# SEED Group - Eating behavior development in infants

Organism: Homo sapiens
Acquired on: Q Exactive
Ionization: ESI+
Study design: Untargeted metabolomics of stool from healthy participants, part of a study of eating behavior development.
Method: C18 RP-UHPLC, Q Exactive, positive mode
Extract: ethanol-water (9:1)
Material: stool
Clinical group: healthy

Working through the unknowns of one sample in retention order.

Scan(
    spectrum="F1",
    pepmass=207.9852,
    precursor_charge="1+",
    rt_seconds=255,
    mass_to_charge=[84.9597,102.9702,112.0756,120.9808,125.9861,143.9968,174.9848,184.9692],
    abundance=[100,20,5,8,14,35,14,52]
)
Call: Likely inorganic or metal-containing ion.

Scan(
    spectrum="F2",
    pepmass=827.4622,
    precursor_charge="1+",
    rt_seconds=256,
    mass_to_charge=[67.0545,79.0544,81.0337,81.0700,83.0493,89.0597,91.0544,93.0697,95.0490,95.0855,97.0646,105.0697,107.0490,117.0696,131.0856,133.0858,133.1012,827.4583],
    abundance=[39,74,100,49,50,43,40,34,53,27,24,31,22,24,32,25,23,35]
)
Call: Likely formula C37H72O18 ([M+Na]+, ion C37H72NaO18+). Another ion of the same compound would help confirm this.
Peak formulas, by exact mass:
  827.4583: precursor
  131.0856: C10H11+
  117.0696: C9H9+
  107.0490: C7H7O+
  105.0697: C8H9+
  97.0646: C6H9O+
  95.0855: C7H11+
  95.0490: C6H7O+
  93.0697: C7H9+
  91.0544: C7H7+
  89.0597: C4H9O2+
  83.0493: C5H7O+
  81.0700: C6H9+
  81.0337: C5H5O+
  79.0544: C6H7+
  67.0545: C5H7+

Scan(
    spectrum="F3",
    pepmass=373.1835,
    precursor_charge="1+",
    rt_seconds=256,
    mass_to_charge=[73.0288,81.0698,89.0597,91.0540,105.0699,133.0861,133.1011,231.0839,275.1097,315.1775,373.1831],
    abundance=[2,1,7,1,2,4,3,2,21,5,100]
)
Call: Best ion formula, uncertain: C16H30NaO8+. Another ion of the same compound would help confirm this.
Peak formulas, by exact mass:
  373.1831: precursor
  315.1775: C14H28NaO6+ loss of C2H2O2
  275.1097: C10H20NaO7+ loss of C6H10O
  231.0839: C8H16NaO6+
  105.0699: C8H9+
  91.0540: C7H7+
  89.0597: C4H9O2+
  81.0698: C6H9+
  73.0288: C3H5O2+

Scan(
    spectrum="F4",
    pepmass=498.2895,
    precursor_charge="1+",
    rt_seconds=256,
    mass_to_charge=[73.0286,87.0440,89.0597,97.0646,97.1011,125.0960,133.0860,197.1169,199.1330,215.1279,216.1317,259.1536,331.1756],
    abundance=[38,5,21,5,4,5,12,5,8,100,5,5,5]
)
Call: Likely formula C22H40O11 ([M+NH4]+, ion C22H44NO11+).
Peak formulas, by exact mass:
  259.1536: C13H23O5+
  215.1279: C11H19O4+
  199.1330: C11H19O3+
  197.1169: C11H17O3+
  125.0960: C8H13O+
  97.1011: C7H13+
  97.0646: C6H9O+
  89.0597: C4H9O2+
  87.0440: C4H7O2+
  73.0286: C3H5O2+

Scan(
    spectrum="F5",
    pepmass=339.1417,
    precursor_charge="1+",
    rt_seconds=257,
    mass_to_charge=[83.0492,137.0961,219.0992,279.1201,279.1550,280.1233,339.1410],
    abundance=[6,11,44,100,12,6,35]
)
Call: Likely formula C15H24O7 ([M+Na]+, ion C15H24NaO7+).
Peak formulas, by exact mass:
  339.1410: precursor
  279.1201: C13H20NaO5+ loss of C2H4O2
  219.0992: C11H16NaO3+
  137.0961: C9H13O+
  83.0492: C5H7O+
Chance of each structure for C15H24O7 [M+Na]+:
  0.09 CC(=O)OC(C)C1OC(OC(C)=O)C(C)C(OC(C)=O)C1C
  0.06 CC(=O)OC(C)C1OC(OC(C)=O)C(OC(C)=O)C(C)C1C
  0.05 CC(=O)OC1OC(C(C)C)C(C)C(OC(C)=O)C1OC(C)=O
  0.80 not listed

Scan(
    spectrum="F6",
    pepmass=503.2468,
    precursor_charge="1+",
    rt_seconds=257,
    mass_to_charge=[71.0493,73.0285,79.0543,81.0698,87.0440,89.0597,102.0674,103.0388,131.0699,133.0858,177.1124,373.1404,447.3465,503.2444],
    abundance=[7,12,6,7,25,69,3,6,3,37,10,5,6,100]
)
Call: Likely formula C22H40O11 ([M+Na]+, ion C22H40NaO11+). Another ion of the same compound would help confirm this.
Peak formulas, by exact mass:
  503.2444: precursor
  177.1124: C8H17O4+
  131.0699: C6H11O3+
  103.0388: C4H7O3+
  89.0597: C4H9O2+
  87.0440: C4H7O2+
  81.0698: C6H9+
  79.0543: C6H7+
  73.0285: C3H5O2+
  71.0493: C4H7O+

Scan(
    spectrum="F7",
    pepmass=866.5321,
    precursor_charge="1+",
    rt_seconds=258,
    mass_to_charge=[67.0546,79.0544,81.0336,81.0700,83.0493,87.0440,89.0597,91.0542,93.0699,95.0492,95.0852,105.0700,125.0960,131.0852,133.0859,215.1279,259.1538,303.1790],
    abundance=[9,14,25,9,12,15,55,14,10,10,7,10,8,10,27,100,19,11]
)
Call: Likely formula C39H76O19 ([M+NH4]+, ion C39H80NO19+). This scan alone may not settle the call.
Peak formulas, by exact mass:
  259.1538: C13H23O5+
  215.1279: C11H19O4+
  131.0852: C10H11+
  125.0960: C8H13O+
  105.0700: C8H9+
  95.0852: C7H11+
  95.0492: C6H7O+
  93.0699: C7H9+
  91.0542: C7H7+
  89.0597: C4H9O2+
  87.0440: C4H7O2+
  83.0493: C5H7O+
  81.0700: C6H9+
  81.0336: C5H5O+
  79.0544: C6H7+
  67.0546: C5H7+
Chance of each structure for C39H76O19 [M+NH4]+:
  0.17 O=C(O)CCCCCCCC(=O)OCCOCCOCCOCCOCCOCCOCCOCCOCCOCCOCCOCCOCCOCCOCCO (in silico)
  0.83 not listed

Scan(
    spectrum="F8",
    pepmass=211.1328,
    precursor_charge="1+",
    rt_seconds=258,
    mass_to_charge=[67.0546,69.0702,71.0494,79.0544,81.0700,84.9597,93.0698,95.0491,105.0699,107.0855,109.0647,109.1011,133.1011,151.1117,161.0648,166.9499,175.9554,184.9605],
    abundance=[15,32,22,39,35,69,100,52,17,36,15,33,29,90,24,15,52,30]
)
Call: Likely formula C12H18O3 ([M+H]+, ion C12H19O3+).
Peak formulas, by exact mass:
  151.1117: C10H15O+ loss of C2H4O2
  109.1011: C8H13+
  109.0647: C7H9O+
  107.0855: C8H11+
  105.0699: C8H9+
  95.0491: C6H7O+
  93.0698: C7H9+
  81.0700: C6H9+
  79.0544: C6H7+
  71.0494: C4H7O+
  69.0702: C5H9+
  67.0546: C5H7+

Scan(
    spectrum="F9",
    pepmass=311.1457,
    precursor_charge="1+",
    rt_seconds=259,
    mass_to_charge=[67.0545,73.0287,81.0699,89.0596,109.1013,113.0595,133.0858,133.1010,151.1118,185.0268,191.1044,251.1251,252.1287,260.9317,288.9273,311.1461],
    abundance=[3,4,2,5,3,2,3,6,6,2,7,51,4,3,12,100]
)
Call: Best ion formula, uncertain: C14H24NaO6+.
Peak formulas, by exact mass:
  311.1461: precursor
  251.1251: C12H20NaO4+ loss of C2H4O2
  191.1044: C10H16NaO2+
  151.1118: C10H15O+
  113.0595: C6H9O2+
  109.1013: C8H13+
  89.0596: C4H9O2+
  81.0699: C6H9+
  73.0287: C3H5O2+
  67.0545: C5H7+

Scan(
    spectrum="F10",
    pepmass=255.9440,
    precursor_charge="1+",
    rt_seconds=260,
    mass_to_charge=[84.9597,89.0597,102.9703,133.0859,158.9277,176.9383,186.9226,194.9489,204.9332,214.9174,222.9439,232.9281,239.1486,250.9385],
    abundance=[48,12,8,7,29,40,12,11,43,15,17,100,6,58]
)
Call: Likely inorganic or metal-containing ion.

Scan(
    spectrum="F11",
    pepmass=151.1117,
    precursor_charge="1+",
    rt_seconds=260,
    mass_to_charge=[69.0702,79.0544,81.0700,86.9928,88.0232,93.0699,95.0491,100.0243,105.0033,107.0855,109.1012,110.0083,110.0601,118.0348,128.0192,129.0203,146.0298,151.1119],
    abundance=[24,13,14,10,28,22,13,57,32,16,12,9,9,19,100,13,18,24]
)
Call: The ion is C10H15O+. Some main peaks are unassigned, so the spectrum may be mixed.

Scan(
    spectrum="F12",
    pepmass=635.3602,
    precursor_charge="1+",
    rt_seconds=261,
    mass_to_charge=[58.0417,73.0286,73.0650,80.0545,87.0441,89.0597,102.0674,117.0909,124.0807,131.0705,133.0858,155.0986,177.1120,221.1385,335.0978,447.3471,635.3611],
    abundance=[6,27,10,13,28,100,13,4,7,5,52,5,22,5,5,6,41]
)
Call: Small ions: 131.0705 C6H11O3+, 89.0597 C4H9O2+, 87.0441 C4H7O2+, 73.0650 C4H9O+, 73.0286 C3H5O2+. Often a marker: 89.0597 (polyethylene glycol unit); isomers are possible.

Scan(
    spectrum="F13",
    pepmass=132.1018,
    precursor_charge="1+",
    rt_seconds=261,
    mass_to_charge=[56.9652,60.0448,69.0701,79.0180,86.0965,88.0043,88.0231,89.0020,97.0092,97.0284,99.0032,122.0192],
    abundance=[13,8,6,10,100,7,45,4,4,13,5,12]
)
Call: Tentatively Leucine, CC(C)CC(N)C(=O)O or a related isomer (C6H13NO2, [M+H]+). Likely class: Carboxylic acids and derivatives.
Peak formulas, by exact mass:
  86.0965: C5H12N+ loss of CH2O2
  69.0701: C5H9+ loss of CH5NO2
  60.0448: C2H6NO+ loss of C4H8O
Chance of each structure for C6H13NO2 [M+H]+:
  0.50 Leucine, CC(C)CC(N)C(=O)O
  0.08 Isoleucine, CCC(C)C(N)C(=O)O
  0.03 Norleucine, CCCCC(N)C(=O)O
  0.39 not listed

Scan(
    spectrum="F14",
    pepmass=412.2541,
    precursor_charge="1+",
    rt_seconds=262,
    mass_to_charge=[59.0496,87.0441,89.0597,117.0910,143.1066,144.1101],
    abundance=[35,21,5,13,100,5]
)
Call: Likely formula C18H34O9 ([M+NH4]+, ion C18H38NO9+).
Peak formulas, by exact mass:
  143.1066: C8H15O2+
  117.0910: C6H13O2+
  89.0597: C4H9O2+
  87.0441: C4H7O2+
  59.0496: C3H7O+

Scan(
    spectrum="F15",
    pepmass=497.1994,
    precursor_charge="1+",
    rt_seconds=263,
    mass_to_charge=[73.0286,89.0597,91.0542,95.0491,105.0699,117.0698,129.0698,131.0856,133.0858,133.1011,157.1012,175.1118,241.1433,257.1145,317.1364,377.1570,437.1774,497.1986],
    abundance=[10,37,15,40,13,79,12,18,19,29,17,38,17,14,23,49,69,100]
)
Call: Likely formula C22H34O11 ([M+Na]+, ion C22H34NaO11+).
Peak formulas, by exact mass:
  497.1986: precursor
  437.1774: C20H30NaO9+ loss of C2H4O2
  377.1570: C18H26NaO7+
  317.1364: C16H22NaO5+
  257.1145: C14H18NaO3+
  241.1433: C13H21O4+
  175.1118: C12H15O+
  157.1012: C12H13+
  131.0856: C10H11+
  129.0698: C10H9+
  117.0698: C9H9+
  105.0699: C8H9+
  95.0491: C6H7O+
  91.0542: C7H7+
  89.0597: C4H9O2+
  73.0286: C3H5O2+

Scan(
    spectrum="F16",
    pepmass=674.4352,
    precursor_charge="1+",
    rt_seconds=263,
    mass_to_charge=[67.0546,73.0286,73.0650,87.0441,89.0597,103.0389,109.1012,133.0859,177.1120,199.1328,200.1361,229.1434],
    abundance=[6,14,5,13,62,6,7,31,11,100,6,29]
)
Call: Small ions: 109.1012 C8H13+, 103.0389 C4H7O3+, 89.0597 C4H9O2+, 87.0441 C4H7O2+, 73.0650 C4H9O+, 73.0286 C3H5O2+, 67.0546 C5H7+. Often a marker: 89.0597 (polyethylene glycol unit); isomers are possible.

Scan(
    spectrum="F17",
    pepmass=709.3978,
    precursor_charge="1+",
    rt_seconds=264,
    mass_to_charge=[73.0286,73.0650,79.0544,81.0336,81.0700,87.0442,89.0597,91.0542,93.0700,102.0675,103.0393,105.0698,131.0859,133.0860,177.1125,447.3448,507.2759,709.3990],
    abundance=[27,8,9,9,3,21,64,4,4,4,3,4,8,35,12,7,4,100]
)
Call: Likely formula C32H62O15 ([M+Na]+, ion C32H62NaO15+). This scan alone may not settle the call.
Peak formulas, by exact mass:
  709.3990: precursor
  507.2759: C22H44NaO11+
  447.3448: C26H48NaO4+
  177.1125: C8H17O4+
  131.0859: C10H11+
  105.0698: C8H9+
  103.0393: C4H7O3+
  93.0700: C7H9+
  91.0542: C7H7+
  89.0597: C4H9O2+
  87.0442: C4H7O2+
  81.0700: C6H9+
  81.0336: C5H5O+
  79.0544: C6H7+
  73.0650: C4H9O+
  73.0286: C3H5O2+
Chance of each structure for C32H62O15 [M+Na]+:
  0.15 CCCCCCCC(=O)OCCOCCOCCOCCOCCOCCOCCOCCOCCOCCOCCOCC(=O)O
  0.11 CCCCC(CC)C(=O)OCCOCCOCCOCCOCCOCCOCCOCCOCCOCCOCCOCC(=O)O
  0.74 not listed

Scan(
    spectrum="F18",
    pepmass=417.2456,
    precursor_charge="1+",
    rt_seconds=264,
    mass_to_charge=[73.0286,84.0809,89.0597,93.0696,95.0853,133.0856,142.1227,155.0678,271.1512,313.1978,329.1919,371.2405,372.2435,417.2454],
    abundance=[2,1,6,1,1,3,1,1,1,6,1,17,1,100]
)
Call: Best ion formula, uncertain: C19H38NaO8+.
Peak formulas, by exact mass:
  417.2454: precursor
  371.2405: C18H36NaO6+ loss of CH2O2
  313.1978: C15H30NaO5+
  271.1512: C12H24NaO5+
  155.0678: C6H12NaO3+
  95.0853: C7H11+
  93.0696: C7H9+
  89.0597: C4H9O2+
  73.0286: C3H5O2+

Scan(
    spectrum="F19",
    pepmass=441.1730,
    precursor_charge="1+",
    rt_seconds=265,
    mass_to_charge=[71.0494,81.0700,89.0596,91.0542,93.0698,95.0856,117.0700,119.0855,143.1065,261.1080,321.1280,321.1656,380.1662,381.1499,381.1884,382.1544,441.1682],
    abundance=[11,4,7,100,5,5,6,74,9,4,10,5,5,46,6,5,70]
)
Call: Small ions: 143.1065 C8H15O2+, 119.0855 C9H11+, 117.0700 C9H9+, 95.0856 C7H11+, 91.0542 C7H7+, 89.0596 C4H9O2+, 71.0494 C4H7O+. Often a marker: 91.0542 (benzyl or tropylium); isomers are possible.

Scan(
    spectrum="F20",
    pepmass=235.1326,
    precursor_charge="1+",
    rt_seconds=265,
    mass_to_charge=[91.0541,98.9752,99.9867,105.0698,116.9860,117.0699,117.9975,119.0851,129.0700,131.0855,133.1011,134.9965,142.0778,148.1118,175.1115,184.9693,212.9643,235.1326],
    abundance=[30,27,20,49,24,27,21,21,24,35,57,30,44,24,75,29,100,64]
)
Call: The ion is C14H19O3+.
Peak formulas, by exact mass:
  235.1326: precursor
  175.1115: C12H15O+ loss of C2H4O2
  142.0778: C11H10+•
  131.0855: C10H11+
  129.0700: C10H9+
  119.0851: C9H11+
  117.0699: C9H9+
  105.0698: C8H9+
  91.0541: C7H7+

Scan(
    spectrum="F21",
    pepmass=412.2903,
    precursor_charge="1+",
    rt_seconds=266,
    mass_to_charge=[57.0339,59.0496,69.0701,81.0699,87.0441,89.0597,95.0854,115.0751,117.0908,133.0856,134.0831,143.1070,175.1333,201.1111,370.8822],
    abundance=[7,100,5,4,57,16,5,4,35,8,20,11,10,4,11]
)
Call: Best ion formula, uncertain: C19H42NO8+.
Peak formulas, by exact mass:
  175.1333: C9H19O3+
  143.1070: C8H15O2+
  117.0908: C6H13O2+
  115.0751: C6H11O2+
  95.0854: C7H11+
  89.0597: C4H9O2+
  87.0441: C4H7O2+
  81.0699: C6H9+
  69.0701: C5H9+
  59.0496: C3H7O+
  57.0339: C3H5O+
Chance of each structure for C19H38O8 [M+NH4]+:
  0.10 CC(COC(C)COC(C)COC(C)COC(C)COC(C)CO)OC=O (in silico)
  0.06 CC(O)COC(C)COC(C)COC(C)COC(C)COC(C)COC=O (in silico)
  0.84 not listed

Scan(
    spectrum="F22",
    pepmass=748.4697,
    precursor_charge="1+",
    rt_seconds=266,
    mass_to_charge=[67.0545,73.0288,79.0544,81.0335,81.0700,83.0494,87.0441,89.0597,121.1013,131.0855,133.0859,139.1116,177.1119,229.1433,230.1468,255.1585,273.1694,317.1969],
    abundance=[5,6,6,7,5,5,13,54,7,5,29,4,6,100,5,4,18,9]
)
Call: Likely formula C34H66O16 ([M+NH4]+, ion C34H70NO16+). This scan alone may not settle the call.
Peak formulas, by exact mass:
  273.1694: C14H25O5+
  255.1585: C14H23O4+
  229.1433: C12H21O4+
  177.1119: C8H17O4+
  139.1116: C9H15O+
  131.0855: C10H11+
  121.1013: C9H13+
  89.0597: C4H9O2+
  87.0441: C4H7O2+
  83.0494: C5H7O+
  81.0700: C6H9+
  81.0335: C5H5O+
  79.0544: C6H7+
  73.0288: C3H5O2+
  67.0545: C5H7+
Chance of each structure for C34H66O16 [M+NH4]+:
  0.07 O=C(O)CCCCCCCCC(=O)OCCOCCOCCOCCOCCOCCOCCOCCOCCOCCOCCOCCO (in silico)
  0.03 O=C(CCCCCCCCC(=O)OCCOCCOCCOCCOCCOCCO)OCCOCCOCCOCCOCCOCCO (in silico)
  0.90 not listed

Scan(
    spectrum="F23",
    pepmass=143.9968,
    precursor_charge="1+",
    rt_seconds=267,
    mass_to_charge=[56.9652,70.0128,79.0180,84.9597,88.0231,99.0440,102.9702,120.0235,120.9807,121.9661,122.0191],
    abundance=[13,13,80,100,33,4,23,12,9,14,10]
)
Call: Likely inorganic or metal-containing ion. This scan alone may not settle the call.

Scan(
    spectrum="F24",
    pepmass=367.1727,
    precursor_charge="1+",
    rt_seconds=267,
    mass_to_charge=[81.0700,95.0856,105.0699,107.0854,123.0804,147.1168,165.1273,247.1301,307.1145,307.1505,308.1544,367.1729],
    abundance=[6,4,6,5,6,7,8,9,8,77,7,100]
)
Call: Likely formula C17H28O7 ([M+Na]+, ion C17H28NaO7+).

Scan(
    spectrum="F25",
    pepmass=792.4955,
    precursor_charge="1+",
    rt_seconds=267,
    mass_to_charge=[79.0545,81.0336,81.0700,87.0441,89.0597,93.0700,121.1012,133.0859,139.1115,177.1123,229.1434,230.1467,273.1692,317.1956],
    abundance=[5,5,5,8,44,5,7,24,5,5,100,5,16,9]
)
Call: Likely formula C36H70O17 ([M+NH4]+, ion C36H74NO17+).
Peak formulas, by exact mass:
  317.1956: C16H29O6+
  273.1692: C14H25O5+
  229.1434: C12H21O4+
  177.1123: C8H17O4+
  139.1115: C9H15O+
  121.1012: C9H13+
  93.0700: C7H9+
  89.0597: C4H9O2+
  87.0441: C4H7O2+
  81.0700: C6H9+
  81.0336: C5H5O+
  79.0545: C6H7+
Chance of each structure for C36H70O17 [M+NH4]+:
  0.10 O=C(O)CCCCCCCCC(=O)OCCOCCOCCOCCOCCOCCOCCOCCOCCOCCOCCOCCOCCO (in silico)
  0.90 not listed
